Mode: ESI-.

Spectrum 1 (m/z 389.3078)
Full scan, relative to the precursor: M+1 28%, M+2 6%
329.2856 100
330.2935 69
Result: Composition C25H41O3-; not identified further. This scan alone may not settle the call. (p = 0.96). Retention 577 s.
Structure candidates for C23H38O [M+CH3COO]-, most likely first: 3-heptadec-7-enylphenol, CCCCCCCCCC=CCCCCCCc1cccc(O)c1 16%; something else 84%
Peak assignments: m/z 330.2935 C23H38O-•; m/z 329.2856 C23H37O-

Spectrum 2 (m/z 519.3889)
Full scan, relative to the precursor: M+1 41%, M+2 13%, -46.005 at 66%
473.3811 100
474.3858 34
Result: Composition C28H55O8-; not identified further. This scan alone may not settle the call. Retention 577 s.

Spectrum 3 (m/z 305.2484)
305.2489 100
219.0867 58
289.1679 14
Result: Best ion formula, uncertain: C20H33O2-. This scan alone may not settle the call. The spectrum may be mixed. Retention 571 s.

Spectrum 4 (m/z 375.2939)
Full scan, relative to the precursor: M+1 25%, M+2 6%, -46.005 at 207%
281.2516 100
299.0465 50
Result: Best ion formula, uncertain: C21H43O3S-. This ion alone may not settle the call. Retention 555 s.

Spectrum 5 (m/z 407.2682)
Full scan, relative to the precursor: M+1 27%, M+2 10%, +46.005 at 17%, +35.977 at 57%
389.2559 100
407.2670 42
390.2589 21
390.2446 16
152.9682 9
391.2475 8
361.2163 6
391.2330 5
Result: Formula candidates: C21H35N4O4- (44% of fragment height). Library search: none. Retention 562 s.

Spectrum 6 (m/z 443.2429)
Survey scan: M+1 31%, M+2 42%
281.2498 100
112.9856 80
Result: Composition C26H35O6-; not identified further. This scan alone may not settle the call. Retention 559 s.

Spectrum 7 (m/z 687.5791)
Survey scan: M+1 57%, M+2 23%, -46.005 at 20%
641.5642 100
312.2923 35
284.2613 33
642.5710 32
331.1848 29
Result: Best ion formula, uncertain: C40H79O8-. This scan alone may not settle the call. Much of the strong signal is not assigned to this ion. Retention 569 s.

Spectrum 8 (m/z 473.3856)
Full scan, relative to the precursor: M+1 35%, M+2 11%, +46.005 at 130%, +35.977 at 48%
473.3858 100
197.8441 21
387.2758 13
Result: Best ion formula, uncertain: C27H53O6-. This ion alone may not settle the call. Retention 563 s.

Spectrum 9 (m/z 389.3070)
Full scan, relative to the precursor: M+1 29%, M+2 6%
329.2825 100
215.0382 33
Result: Best ion formula, uncertain: C25H41O3-. This scan alone may not settle the call. Retention 570 s.

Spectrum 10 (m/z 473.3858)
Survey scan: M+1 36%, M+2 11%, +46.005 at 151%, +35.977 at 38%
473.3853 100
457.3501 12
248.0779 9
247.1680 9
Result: Best ion formula, uncertain: C27H53O6-. This ion alone may not settle the call. Retention 575 s.

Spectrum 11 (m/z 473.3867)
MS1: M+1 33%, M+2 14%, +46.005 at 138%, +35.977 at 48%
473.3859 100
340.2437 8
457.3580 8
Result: Best ion formula, uncertain: C27H53O6-. This ion alone may not settle the call. Retention 564 s.

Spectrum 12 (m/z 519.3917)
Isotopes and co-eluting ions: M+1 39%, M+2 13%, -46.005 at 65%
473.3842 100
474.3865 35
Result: Best ion formula, uncertain: C28H55O8-. (p = 0.72). Retention 581 s.
Peak assignments: m/z 473.3842 C27H53O6-

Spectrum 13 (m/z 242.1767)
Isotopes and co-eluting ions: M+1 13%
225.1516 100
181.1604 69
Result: Best ion formula, uncertain: C13H24NO3-. Retention 575 s.

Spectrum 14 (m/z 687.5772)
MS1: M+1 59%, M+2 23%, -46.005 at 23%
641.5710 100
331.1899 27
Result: Best ion formula, uncertain: C40H79O8-. This scan alone may not settle the call. (p = 0.85). Retention 567 s.
Peak assignments: m/z 641.5710 C39H77O6-

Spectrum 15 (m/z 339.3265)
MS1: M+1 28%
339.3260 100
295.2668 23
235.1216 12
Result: Composition C22H43O2-; not identified further. This scan alone may not settle the call. Retention 579 s.

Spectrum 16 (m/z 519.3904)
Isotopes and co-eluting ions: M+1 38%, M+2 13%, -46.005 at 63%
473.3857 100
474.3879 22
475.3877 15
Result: Best ion formula, uncertain: C28H55O8-. (p = 0.72). Retention 586 s.
Peak assignments: m/z 473.3857 C27H53O6-

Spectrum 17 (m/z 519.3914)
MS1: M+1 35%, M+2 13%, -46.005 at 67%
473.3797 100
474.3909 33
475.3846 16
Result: Composition C28H55O8-; not identified further. This scan alone may not settle the call. Retention 579 s.

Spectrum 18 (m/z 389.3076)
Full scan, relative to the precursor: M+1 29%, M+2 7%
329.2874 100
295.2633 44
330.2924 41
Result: Composition C25H41O3-; not identified further. This scan alone may not settle the call. Retention 588 s.

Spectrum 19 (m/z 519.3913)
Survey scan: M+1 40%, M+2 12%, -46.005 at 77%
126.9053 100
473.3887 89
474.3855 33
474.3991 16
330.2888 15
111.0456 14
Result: Best ion formula, uncertain: C28H55O8-. This scan alone may not settle the call. Much of the strong signal is not assigned to this ion. Retention 563 s.

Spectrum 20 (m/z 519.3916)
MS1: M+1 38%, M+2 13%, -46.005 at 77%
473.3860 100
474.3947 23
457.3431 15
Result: Composition C28H55O8-; not identified further. This scan alone may not settle the call. (p = 0.91). Retention 556 s.
Peak assignments: m/z 473.3860 C27H53O6-

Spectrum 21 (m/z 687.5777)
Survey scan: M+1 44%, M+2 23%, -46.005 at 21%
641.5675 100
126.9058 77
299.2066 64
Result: Best ion formula, uncertain: C40H79O8-. This scan alone may not settle the call. Much of the strong signal is not assigned to this ion. Retention 566 s.

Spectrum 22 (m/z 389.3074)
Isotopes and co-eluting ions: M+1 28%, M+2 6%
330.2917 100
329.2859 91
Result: Composition C25H41O3-; not identified further. This scan alone may not settle the call. (p = 0.96). Retention 578 s.
Structure candidates for C23H38O [M+CH3COO]-, most likely first: 3-heptadec-7-enylphenol, CCCCCCCCCC=CCCCCCCc1cccc(O)c1 16%; something else 84%
Peak assignments: m/z 330.2917 C23H38O-•; m/z 329.2859 C23H37O-

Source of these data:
Organism: Asparagopsis taxiformis
MS platform: Bruker timsTOF
Preparation in this study: Freeze-dried biomass extracted with DCM:MeOH 2:1, fractionated by VLC (B', D', F', H', I'); Kinetex C18 reversed phase, water/acetonitrile with formic acid gradient, timsTOF Pro 2, negative ESI, DDA.
Run details: material: gametophyte thalli; time: Fall; sampling year: 2021; fractiontype: D'; sample source: sample
Project: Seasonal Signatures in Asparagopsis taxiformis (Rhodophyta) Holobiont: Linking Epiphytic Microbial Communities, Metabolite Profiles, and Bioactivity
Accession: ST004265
